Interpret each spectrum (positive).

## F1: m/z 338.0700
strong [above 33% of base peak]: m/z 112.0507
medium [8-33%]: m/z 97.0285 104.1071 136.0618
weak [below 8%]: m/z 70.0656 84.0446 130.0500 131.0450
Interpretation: Ranked ion formulas (unconfirmed): C10H13N5NaO7+ (79% of fragment height). Low-mass fragments fit 136.0618 C5H6N5+, 112.0507 C4H6N3O+, 104.1071 C5H14NO+, 97.0285 C5H5O2+. Eluted at 0.3 min.

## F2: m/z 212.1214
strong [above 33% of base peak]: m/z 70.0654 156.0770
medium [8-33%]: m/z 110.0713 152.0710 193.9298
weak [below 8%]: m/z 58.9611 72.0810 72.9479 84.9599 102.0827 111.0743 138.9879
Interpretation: Low-mass fragments fit 110.0713 C5H8N3+, 72.0810 C4H10N+, 70.0654 C4H8N+. Eluted at 2.5 min.

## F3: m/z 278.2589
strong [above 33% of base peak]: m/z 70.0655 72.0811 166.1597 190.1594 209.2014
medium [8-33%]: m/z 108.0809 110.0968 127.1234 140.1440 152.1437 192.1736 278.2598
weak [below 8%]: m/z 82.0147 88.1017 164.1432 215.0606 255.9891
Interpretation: C17H32N3+; most likely C17H31N3 as [M+H]+. No structure assigned. Confidence 0.75. Eluted at 3.1 min.
Peak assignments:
70.0655 = C4H8N+
72.0811 = C4H10N+
108.0809 = C7H10N+ (C10H22N2 lost)
110.0968 = C7H12N+ (C10H20N2 lost)
127.1234 = C7H15N2+ (C10H17N lost)
140.1440 = C9H18N+ (C8H14N2 lost)
152.1437 = C10H18N+ (C7H14N2 lost)
164.1432 = C11H18N+ (C6H14N2 lost)
166.1597 = C11H20N+ (C6H12N2 lost)
190.1594 = C13H20N+ (C4H12N2 lost)
209.2014 = C13H25N2+ (C4H7N lost)
278.2598 = C17H32N3+ precursor

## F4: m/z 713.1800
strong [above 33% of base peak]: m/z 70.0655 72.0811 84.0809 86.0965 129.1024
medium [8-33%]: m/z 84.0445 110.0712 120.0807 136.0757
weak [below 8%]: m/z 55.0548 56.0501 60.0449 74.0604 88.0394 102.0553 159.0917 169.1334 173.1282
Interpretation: Low-mass fragments fit 159.0917 C10H11N2+, 136.0757 C8H10NO+, 129.1024 C6H13N2O+, 120.0807 C8H10N+, 110.0712 C5H8N3+, 102.0553 C4H8NO2+, 86.0965 C5H12N+, 84.0809 C5H10N+, 84.0445 C4H6NO+, 72.0811 C4H10N+, 70.0655 C4H8N+, 56.0501 C3H6N+, 55.0548 C4H7+. Eluted at 3.2 min.

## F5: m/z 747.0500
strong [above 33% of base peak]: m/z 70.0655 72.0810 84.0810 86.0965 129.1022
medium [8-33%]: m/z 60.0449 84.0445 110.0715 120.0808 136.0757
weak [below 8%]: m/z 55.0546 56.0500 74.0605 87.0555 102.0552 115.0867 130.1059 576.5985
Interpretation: Low-mass fragments fit 136.0757 C8H10NO+, 129.1022 C6H13N2O+, 120.0808 C8H10N+, 115.0867 C5H11N2O+, 110.0715 C5H8N3+, 102.0552 C4H8NO2+, 87.0555 C3H7N2O+, 86.0965 C5H12N+, 84.0810 C5H10N+, 84.0445 C4H6NO+, 74.0605 C3H8NO+, 72.0810 C4H10N+, 70.0655 C4H8N+, 60.0449 C2H6NO+, 56.0500 C3H6N+, 55.0546 C4H7+. Eluted at 3.3 min.

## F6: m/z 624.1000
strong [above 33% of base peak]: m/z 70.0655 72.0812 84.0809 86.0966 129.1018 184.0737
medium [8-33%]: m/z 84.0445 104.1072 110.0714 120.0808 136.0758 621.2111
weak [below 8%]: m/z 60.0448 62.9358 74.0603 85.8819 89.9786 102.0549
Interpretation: Ranked ion formulas (unconfirmed): C17H26N3O22+ (89% of fragment height). Low-mass fragments fit 136.0758 C8H10NO+, 120.0808 C8H10N+, 110.0714 C5H8N3+, 104.1072 C5H14NO+, 102.0549 C4H8NO2+, 86.0966 C5H12N+, 84.0809 C5H10N+, 84.0445 C4H6NO+, 74.0603 C3H8NO+, 72.0812 C4H10N+, 70.0655 C4H8N+, 60.0448 C2H6NO+. Eluted at 3.4 min.

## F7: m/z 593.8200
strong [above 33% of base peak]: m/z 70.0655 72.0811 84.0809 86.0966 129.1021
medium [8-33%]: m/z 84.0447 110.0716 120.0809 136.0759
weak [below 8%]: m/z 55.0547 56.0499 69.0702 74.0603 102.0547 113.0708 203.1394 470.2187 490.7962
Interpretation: Low-mass fragments fit 136.0759 C8H10NO+, 120.0809 C8H10N+, 110.0716 C5H8N3+, 86.0966 C5H12N+, 84.0809 C5H10N+, 84.0447 C4H6NO+, 74.0603 C3H8NO+, 72.0811 C4H10N+, 70.0655 C4H8N+. Eluted at 3.5 min.

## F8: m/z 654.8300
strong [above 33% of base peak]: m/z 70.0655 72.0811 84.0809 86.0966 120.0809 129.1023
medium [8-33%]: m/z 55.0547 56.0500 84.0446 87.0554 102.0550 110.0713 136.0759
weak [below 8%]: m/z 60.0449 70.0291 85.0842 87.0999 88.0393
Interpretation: Low-mass fragments fit 136.0759 C8H10NO+, 129.1023 C6H13N2O+, 120.0809 C8H10N+, 110.0713 C5H8N3+, 102.0550 C4H8NO2+, 88.0393 C3H6NO2+, 87.0554 C3H7N2O+, 86.0966 C5H12N+, 84.0809 C5H10N+, 84.0446 C4H6NO+, 72.0811 C4H10N+, 70.0655 C4H8N+, 70.0291 C3H4NO+, 56.0500 C3H6N+, 55.0547 C4H7+. Eluted at 3.5 min.

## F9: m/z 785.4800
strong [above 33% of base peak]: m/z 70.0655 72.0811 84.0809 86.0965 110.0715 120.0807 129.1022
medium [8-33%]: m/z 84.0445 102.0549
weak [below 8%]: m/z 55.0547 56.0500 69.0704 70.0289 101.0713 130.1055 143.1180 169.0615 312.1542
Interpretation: Low-mass fragments fit 143.1180 C7H15N2O+, 129.1022 C6H13N2O+, 120.0807 C8H10N+, 110.0715 C5H8N3+, 102.0549 C4H8NO2+, 86.0965 C5H12N+, 84.0809 C5H10N+, 84.0445 C4H6NO+, 72.0811 C4H10N+, 70.0655 C4H8N+, 56.0500 C3H6N+. Eluted at 3.5 min.

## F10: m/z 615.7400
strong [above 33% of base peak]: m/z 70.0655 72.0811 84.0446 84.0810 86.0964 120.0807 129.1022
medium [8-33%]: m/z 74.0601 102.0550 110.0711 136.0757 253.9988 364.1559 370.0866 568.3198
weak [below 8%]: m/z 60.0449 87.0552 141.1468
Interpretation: Low-mass fragments fit 136.0757 C8H10NO+, 129.1022 C6H13N2O+, 120.0807 C8H10N+, 110.0711 C5H8N3+, 102.0550 C4H8NO2+, 87.0552 C3H7N2O+, 86.0964 C5H12N+, 84.0810 C5H10N+, 84.0446 C4H6NO+, 74.0601 C3H8NO+, 72.0811 C4H10N+, 70.0655 C4H8N+, 60.0449 C2H6NO+. Eluted at 3.6 min.

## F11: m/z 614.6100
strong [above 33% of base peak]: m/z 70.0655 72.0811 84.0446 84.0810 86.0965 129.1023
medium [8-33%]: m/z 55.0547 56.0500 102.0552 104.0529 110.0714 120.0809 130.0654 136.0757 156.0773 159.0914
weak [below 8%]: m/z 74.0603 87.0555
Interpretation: Low-mass fragments fit 159.0914 C10H11N2+, 136.0757 C8H10NO+, 130.0654 C9H8N+, 129.1023 C6H13N2O+, 120.0809 C8H10N+, 110.0714 C5H8N3+, 102.0552 C4H8NO2+, 87.0555 C3H7N2O+, 86.0965 C5H12N+, 84.0810 C5H10N+, 84.0446 C4H6NO+, 74.0603 C3H8NO+, 72.0811 C4H10N+, 70.0655 C4H8N+, 56.0500 C3H6N+, 55.0547 C4H7+. Eluted at 3.8 min.

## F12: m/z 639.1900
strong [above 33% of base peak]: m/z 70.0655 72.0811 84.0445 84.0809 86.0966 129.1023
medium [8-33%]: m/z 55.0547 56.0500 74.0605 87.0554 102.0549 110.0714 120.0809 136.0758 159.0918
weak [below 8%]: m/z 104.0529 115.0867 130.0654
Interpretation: Low-mass fragments fit 159.0918 C10H11N2+, 136.0758 C8H10NO+, 130.0654 C9H8N+, 129.1023 C6H13N2O+, 120.0809 C8H10N+, 115.0867 C5H11N2O+, 110.0714 C5H8N3+, 102.0549 C4H8NO2+, 87.0554 C3H7N2O+, 86.0966 C5H12N+, 84.0809 C5H10N+, 84.0445 C4H6NO+, 74.0605 C3H8NO+, 72.0811 C4H10N+, 70.0655 C4H8N+, 56.0500 C3H6N+, 55.0547 C4H7+. Eluted at 3.8 min.

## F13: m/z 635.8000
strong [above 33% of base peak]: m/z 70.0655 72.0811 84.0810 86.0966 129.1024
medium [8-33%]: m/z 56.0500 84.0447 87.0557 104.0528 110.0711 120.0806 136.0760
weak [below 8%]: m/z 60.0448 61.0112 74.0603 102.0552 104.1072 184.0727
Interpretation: Low-mass fragments fit 136.0760 C8H10NO+, 129.1024 C6H13N2O+, 120.0806 C8H10N+, 110.0711 C5H8N3+, 104.1072 C5H14NO+, 102.0552 C4H8NO2+, 87.0557 C3H7N2O+, 86.0966 C5H12N+, 84.0810 C5H10N+, 84.0447 C4H6NO+, 72.0811 C4H10N+, 70.0655 C4H8N+, 60.0448 C2H6NO+, 56.0500 C3H6N+. Eluted at 3.9 min.

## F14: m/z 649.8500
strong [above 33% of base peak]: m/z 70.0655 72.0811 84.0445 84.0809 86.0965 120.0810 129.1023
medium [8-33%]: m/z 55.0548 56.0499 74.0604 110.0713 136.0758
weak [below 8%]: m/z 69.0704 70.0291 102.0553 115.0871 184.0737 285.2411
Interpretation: Low-mass fragments fit 136.0758 C8H10NO+, 129.1023 C6H13N2O+, 120.0810 C8H10N+, 110.0713 C5H8N3+, 86.0965 C5H12N+, 84.0809 C5H10N+, 84.0445 C4H6NO+, 74.0604 C3H8NO+, 72.0811 C4H10N+, 70.0655 C4H8N+, 69.0704 C5H9+, 56.0499 C3H6N+, 55.0548 C4H7+. Eluted at 4.1 min.

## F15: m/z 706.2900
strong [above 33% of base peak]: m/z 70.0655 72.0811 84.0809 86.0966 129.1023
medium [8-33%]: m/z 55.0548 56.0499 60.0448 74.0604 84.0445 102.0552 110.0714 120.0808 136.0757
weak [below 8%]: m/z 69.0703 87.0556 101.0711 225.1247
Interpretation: Low-mass fragments fit 136.0757 C8H10NO+, 129.1023 C6H13N2O+, 120.0808 C8H10N+, 110.0714 C5H8N3+, 102.0552 C4H8NO2+, 86.0966 C5H12N+, 84.0809 C5H10N+, 84.0445 C4H6NO+, 74.0604 C3H8NO+, 72.0811 C4H10N+, 70.0655 C4H8N+, 60.0448 C2H6NO+, 56.0499 C3H6N+, 55.0548 C4H7+. Eluted at 4.2 min.

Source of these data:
Organism: Mus musculus
Acquired on: Q Exactive
Preparation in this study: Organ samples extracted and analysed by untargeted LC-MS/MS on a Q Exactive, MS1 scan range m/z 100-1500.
Material: thymus
Sex: female
Project: ABX 3D Mouse Plates 22-28
MassIVE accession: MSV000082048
